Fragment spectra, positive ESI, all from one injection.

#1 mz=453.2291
149.0581 (66), 163.0284 (32), 181.0484 (35), 189.0411 (31), 207.0535 (63), 233.0694 (42), 251.0759 (105, C8H12N4NaO4+), 267.0998 (27), 277.0942 (127, C10H14N4NaO4+), 321.1228 (51), 347.1411 (31), 365.1445 (85, C14H22N4NaO6+ (C5H12O lost)), 409.1742 (282, C16H26N4NaO7+ (C3H8 lost)), 435.2186 (749, C19H32N4NaO6+ (H2O lost)), 436.2215 (127), 437.2253 (51), 453.2298 (999, C19H34N4NaO7+ (precursor))
What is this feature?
Tentative composition C19H34N4NaO7+. Another ion of the same compound would help confirm this. Observed at 2.9 min.

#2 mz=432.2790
87.0450 (33), 89.0604 (702, C4H9O2+ (piece *CCOCCO)), 90.0635 (39), 133.0856 (999, C6H13O3+ (piece *CCOCCOCCO)), 134.0893 (74), 177.1110 (361, C8H17O4+ (piece *CCOCCOCCOCCO)), 221.1376 (46, C10H21O5+ (piece *CCOCCOCCOCCOCCO)), 227.1028 (37), 327.1994 (31), 371.2247 (40), 415.2523 (180, C18H39O10+ (NH3 lost))
Annotation?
Likely Nonaethylene glycol, OCCOCCOCCOCCOCCOCCOCCOCCOCCO (C18H38O10, [M+NH4]+). Class: Organooxygen compounds. Observed at 3.0 min.
Ranked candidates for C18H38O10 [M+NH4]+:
- Nonaethylene glycol, OCCOCCOCCOCCOCCOCCOCCOCCOCCO: 87%
- not listed: 13%

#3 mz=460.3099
89.0605 (458, C4H9O2+), 90.0631 (40), 131.0699 (56, C6H11O3+), 133.0860 (999, C6H13O3+), 134.0874 (74), 177.1120 (433, C8H17O4+), 178.1152 (48), 213.0426 (32), 221.1385 (78, C10H21O5+), 229.0737 (49), 231.0507 (175), 233.0750 (60), 239.1488 (53, C10H23O6+), 247.0844 (101), 249.0647 (220), 251.0863 (39), 283.1712 (53), 287.0812 (200), 305.0886 (529), 306.0938 (60), 327.2023 (44, C14H31O8+), 371.2204 (59), 415.2519 (568, C18H39O10+ (C2H7N lost)), 416.2580 (110), 417.2582 (31), 460.3120 (195, C20H46NO10+ (precursor))
Annotation?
C20H46NO10+; most likely C20H42O10 as [M+NH4]+. No structure assigned. Class: Organooxygen compounds. Observed at 3.0 min.
Ranked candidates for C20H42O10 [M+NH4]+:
- PEG-10EO, CCOCCOCCOCCOCCOCCOCCOCCOCCOCCO: 13%
- CCC(O)COCCOCCOCCOCCOCCOCCOCCOCCO: 5%
- not listed: 82%

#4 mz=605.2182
163.0738 (29), 181.0502 (62, C9H9O4+), 211.0930 (28), 216.0825 (25), 249.1104 (66), 250.1140 (25), 261.1063 (38), 265.1385 (28), 267.1583 (83), 289.1397 (26), 291.0745 (49, C11H15O9+), 291.1194 (745), 292.1223 (110), 293.1116 (26), 293.1360 (44), 295.1566 (23), 337.1060 (210, C18H18NaO5+), 338.0998 (36), 365.1362 (311, C20H22NaO5+), 366.1386 (58), 590.1949 (25), 605.2181 (999, C28H38NaO13+ (precursor))
What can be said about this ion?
[M+Na]+ of C28H38O13; probably Lyoniresinol 9'-glucoside, COc1cc(C2c3c(cc(OC)c(O)c3OC)CC(CO)C2COC2OC(CO)C(O)C(O)C2O)cc(OC)c1O or a near isomer. Class: Lignan glycosides. Observed at 3.2 min.
Ranked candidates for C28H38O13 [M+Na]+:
- Lyoniresinol 9'-glucoside, COc1cc(C2c3c(cc(OC)c(O)c3OC)CC(CO)C2COC2OC(CO)C(O)C(O)C2O)cc(OC)c1O: 72%
- Lyoniresinol 9-glucoside, COc1cc(C2c3c(cc(OC)c(O)c3OC)CC(COC3OC(CO)C(O)C(O)C3O)C2CO)cc(OC)c1O: 3%
- not listed: 25%

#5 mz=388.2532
87.0444 (40), 89.0603 (915, C4H9O2+ (piece *CCOCCO)), 90.0647 (39), 107.0721 (34), 133.0857 (999, C6H13O3+ (piece *CCOCCOCCO)), 134.0889 (50), 177.1114 (316, C8H17O4+ (piece *CCOCCOCCOCCO)), 205.0891 (79), 221.1386 (45), 239.1473 (31), 327.1998 (52, C14H31O8+ (piece *OCCOCCOCCOCCOCCOCCOCCO)), 371.2253 (144, C16H35O9+ (NH3 lost))
What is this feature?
Likely Octaethylene glycol, OCCOCCOCCOCCOCCOCCOCCOCCO (C16H34O9, [M+NH4]+). Class: Organooxygen compounds. Observed at 2.9 min.
Ranked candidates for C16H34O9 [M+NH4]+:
- Octaethylene glycol, OCCOCCOCCOCCOCCOCCOCCOCCO: 89%
- not listed: 11%

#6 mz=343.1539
105.0335 (999, C7H5O+), 106.0381 (79), 151.0395 (49, C8H7O3+), 163.0751 (850, C10H11O2+), 164.0802 (64), 181.0500 (189, C9H9O4+), 183.1017 (43, C10H15O3+), 217.0763 (37), 235.0860 (52), 259.0896 (46), 323.1559 (42), 325.1578 (40), 327.1784 (46), 341.1953 (81)
Which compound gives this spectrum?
[M+H]+ of C20H22O5; best candidate, uncertain: Di(propylene glycol) dibenzoate, CC(COCC(C)OC(=O)c1ccccc1)OC(=O)c1ccccc1. Class: Benzene and substituted derivatives. Observed at 3.1 min.
Ranked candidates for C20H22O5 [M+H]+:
- Di(propylene glycol) dibenzoate, CC(COCC(C)OC(=O)c1ccccc1)OC(=O)c1ccccc1: 59%
- 2-(2-benzoyloxypropoxy)propyl benzoate, CC(COC(=O)c1ccccc1)OCC(C)OC(=O)c1ccccc1: 11%
- 3-(3-benzoyloxypropoxy)propyl benzoate, O=C(OCCCOCCCOC(=O)c1ccccc1)c1ccccc1: 10%
- 2-(1-benzoyloxypropan-2-yloxy)propyl benzoate, CC(COC(=O)c1ccccc1)OC(C)COC(=O)c1ccccc1: 9%
- not listed: 11%

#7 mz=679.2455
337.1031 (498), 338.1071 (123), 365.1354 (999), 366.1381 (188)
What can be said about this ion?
Candidate ion formulas, none certain: C29H43O18+ (100% of fragment height). Observed at 2.9 min.

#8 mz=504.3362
89.0605 (278, C4H9O2+), 131.0499 (36), 133.0854 (999, C6H13O3+), 134.0909 (50), 177.1120 (449, C8H17O4+), 178.1158 (33), 181.0491 (53, C9H9O4+), 221.1377 (110, C10H21O5+), 265.1617 (54, C19H21O+), 267.1611 (54, C15H23O4+), 283.1754 (33), 309.1911 (37), 327.1938 (44), 371.2210 (44), 415.2547 (76, C18H39O10+ (C4H11NO lost)), 459.2789 (477, C20H43O11+ (C2H7N lost)), 460.2831 (103), 504.3377 (438, C22H50NO11+ (precursor))
What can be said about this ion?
Tentative composition C22H50NO11+. Observed at 3.1 min.
Ranked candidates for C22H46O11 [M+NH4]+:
- CCOCCOCCOCCOCCOCCOCCOCCOCCOCCOCCO: 30%
- not listed: 70%

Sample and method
Species: Homo sapiens
Mass spectrometer: maXis
Preparation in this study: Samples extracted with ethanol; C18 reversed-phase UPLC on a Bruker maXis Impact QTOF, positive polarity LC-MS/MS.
Clinical group: healthy late preterm infant
Method: C18 RP-UPLC maXis Impact positive mode
Material: skin swab
Accession: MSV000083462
